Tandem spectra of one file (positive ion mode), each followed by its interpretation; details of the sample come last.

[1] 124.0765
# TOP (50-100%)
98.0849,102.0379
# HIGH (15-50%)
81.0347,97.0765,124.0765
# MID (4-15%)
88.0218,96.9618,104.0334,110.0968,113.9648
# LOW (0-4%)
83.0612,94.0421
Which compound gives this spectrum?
Fragments with one fitting formula: 81.0347 C5H5O+.

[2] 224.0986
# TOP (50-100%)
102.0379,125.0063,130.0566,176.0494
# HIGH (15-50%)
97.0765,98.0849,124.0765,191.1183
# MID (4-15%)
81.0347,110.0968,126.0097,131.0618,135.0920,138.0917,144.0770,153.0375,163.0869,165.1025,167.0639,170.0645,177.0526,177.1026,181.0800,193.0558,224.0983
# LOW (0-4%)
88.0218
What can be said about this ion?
Fragments with one fitting formula: 135.0920 C8H11N2+, 97.0765 C5H9N2+.

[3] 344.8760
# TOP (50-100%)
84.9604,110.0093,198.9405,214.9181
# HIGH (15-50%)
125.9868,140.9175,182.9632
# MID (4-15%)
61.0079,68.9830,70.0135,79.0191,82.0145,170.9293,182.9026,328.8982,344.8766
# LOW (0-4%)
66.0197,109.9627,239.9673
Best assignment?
Reads as inorganic or metal-containing ion.

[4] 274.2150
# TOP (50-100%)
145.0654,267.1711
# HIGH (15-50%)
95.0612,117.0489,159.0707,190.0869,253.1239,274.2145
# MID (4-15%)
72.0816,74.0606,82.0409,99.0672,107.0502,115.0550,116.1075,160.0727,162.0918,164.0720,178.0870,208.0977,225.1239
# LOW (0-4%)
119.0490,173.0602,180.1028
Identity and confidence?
Fragments with one fitting formula: 74.0606 C3H8NO+.

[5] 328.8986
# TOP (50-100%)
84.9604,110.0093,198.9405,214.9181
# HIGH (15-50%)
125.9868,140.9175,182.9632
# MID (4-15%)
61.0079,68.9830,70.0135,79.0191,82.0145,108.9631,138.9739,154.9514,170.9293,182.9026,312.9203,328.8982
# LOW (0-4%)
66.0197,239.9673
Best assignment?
Reads as inorganic or metal-containing ion.

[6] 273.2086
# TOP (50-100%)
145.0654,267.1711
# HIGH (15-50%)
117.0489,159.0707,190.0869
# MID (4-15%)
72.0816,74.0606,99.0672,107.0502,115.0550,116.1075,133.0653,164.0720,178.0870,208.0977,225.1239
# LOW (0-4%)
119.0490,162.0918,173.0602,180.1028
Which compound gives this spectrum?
Unassigned.

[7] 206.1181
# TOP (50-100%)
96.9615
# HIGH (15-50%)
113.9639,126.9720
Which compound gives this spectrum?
Best ion formula, uncertain: C12H16NO2+. Much of the strong signal is not assigned to this ion.

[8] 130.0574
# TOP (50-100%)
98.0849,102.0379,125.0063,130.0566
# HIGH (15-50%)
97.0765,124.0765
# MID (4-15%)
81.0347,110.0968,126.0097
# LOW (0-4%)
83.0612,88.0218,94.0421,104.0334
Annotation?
Fragments with one fitting formula: 97.0765 C5H9N2+.

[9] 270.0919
# TOP (50-100%)
102.0379 [C4H8NS+],125.0063 [C6H5OS+],130.0566,176.0494 [C5H10N3O2S+ (loss of C6H6O)]
# HIGH (15-50%)
97.0765 [C5H9N2+],98.0849,124.0765 [C7H10NO+],191.1183 [C11H15N2O+ (loss of HNO2S)]
# MID (4-15%)
81.0347 [C5H5O+],110.0968 [C7H12N+],126.0097,132.0510,135.0920 [C8H11N2+],138.0917 [C8H12NO+],144.0770 [C5H10N3O2+],153.0375 [C8H9OS+],163.0869 [C9H11N2O+],165.1025 [C9H13N2O+],167.0639 [C8H11N2S+],170.0645 [C8H12NOS+],177.0526,177.1026 [C10H13N2O+ (loss of CH3NO2S)],181.0800 [C9H13N2S+ (loss of C2H3NO3)],193.0558,224.0983,270.0915 [C11H16N3O3S+ (precursor)]
# LOW (0-4%)
88.0218
Which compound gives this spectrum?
Likely formula C11H15N3O3S ([M+H]+, ion C11H16N3O3S+).

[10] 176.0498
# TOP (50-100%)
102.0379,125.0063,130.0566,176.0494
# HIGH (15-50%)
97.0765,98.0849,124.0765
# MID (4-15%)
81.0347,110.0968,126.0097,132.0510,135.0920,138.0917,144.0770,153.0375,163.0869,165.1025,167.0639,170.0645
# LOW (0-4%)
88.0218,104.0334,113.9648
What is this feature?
Fragments with one fitting formula: 144.0770 C5H10N3O2+, 124.0765 C7H10NO+, 97.0765 C5H9N2+, 81.0347 C5H5O+.

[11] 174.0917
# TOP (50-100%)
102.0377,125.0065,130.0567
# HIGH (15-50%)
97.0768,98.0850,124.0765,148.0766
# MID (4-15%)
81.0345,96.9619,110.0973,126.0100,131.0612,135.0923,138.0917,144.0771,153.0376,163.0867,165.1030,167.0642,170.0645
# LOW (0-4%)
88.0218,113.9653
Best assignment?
Fragments with one fitting formula: 124.0765 C7H10NO+, 110.0973 C7H12N+, 97.0768 C5H9N2+, 81.0345 C5H5O+.

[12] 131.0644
# TOP (50-100%)
98.0849,102.0379 [C4H8NS+ (loss of CH3N)],125.0063
# HIGH (15-50%)
81.0347,97.0765 [C5H9N2+ (loss of H2S)],124.0765
# MID (4-15%)
88.0218 [C3H6NS+ (loss of C2H5N)],96.9618,104.0334,110.0968,113.9648,126.0097
# LOW (0-4%)
83.0612,94.0421
Which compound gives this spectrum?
Likely formula C5H10N2S ([M+H]+, ion C5H11N2S+).

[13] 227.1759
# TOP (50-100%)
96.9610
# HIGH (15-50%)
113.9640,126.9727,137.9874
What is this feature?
Best ion formula, uncertain: C12H23N2O2+. Much of the strong signal is not assigned to this ion.

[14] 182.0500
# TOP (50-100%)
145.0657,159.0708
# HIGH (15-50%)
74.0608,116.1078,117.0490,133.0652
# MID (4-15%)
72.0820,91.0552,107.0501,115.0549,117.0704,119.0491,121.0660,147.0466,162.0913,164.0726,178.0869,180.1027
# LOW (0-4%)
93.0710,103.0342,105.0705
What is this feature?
Fragments with one fitting formula: 121.0660 C8H9O+, 117.0704 C9H9+, 107.0501 C7H7O+, 91.0552 C7H7+, 74.0608 C3H8NO+, 72.0820 C4H10N+.

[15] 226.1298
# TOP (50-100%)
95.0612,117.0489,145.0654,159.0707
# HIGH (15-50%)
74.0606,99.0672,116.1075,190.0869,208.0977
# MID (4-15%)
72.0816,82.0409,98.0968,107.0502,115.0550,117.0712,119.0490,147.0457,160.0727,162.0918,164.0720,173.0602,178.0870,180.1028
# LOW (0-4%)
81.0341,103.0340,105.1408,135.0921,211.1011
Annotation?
Fragments with one fitting formula: 95.0612 C5H7N2+, 74.0606 C3H8NO+, 72.0816 C4H10N+.
